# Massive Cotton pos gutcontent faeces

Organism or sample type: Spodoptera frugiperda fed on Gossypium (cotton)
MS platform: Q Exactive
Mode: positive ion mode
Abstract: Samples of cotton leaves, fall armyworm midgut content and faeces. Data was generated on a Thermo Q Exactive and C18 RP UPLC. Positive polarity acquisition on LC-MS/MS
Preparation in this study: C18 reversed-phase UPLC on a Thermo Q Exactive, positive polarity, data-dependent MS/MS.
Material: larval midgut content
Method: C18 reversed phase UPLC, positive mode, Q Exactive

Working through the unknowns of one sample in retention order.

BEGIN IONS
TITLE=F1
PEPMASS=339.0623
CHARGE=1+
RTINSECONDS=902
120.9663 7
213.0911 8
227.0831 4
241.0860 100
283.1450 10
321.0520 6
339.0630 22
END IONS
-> Mass differences fit H3PO4 to 241.0860. Formula candidates: C15H16O7P+ 0.65. Top candidate: [M+H]+ of C15H15O7P. Under C15H16O7P+: assigned ions: 241.0860 C15H13O3+, 213.0911 C14H13O2+. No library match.

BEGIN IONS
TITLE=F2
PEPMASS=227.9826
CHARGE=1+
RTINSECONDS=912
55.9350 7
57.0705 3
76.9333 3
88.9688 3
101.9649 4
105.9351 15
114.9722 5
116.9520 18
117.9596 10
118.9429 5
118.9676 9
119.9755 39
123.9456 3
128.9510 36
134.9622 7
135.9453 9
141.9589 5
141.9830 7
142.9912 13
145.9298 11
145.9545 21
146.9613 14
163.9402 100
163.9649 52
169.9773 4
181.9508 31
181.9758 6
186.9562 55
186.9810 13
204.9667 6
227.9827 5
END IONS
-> Likely inorganic or metal-containing ion. (p = 0.80)

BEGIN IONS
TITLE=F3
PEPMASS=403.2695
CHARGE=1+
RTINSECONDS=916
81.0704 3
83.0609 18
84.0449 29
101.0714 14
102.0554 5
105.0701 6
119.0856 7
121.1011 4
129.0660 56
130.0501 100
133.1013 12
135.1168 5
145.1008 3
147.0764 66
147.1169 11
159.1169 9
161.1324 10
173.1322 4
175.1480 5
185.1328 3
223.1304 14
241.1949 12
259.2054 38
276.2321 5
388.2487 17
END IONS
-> Small ions: 161.1324 C12H17+, 159.1169 C12H15+, 147.1169 C11H15+, 147.0764 C5H11N2O3+, 133.1013 C10H13+, 130.0501 C5H8NO3+, 129.0660 C5H9N2O2+, 119.0856 C9H11+, 105.0701 C8H9+, 102.0554 C4H8NO2+, 101.0714 C4H9N2O+, 84.0449 C4H6NO+, 83.0609 C4H7N2+. Formula candidates: C22H35N4O3+ 0.14. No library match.
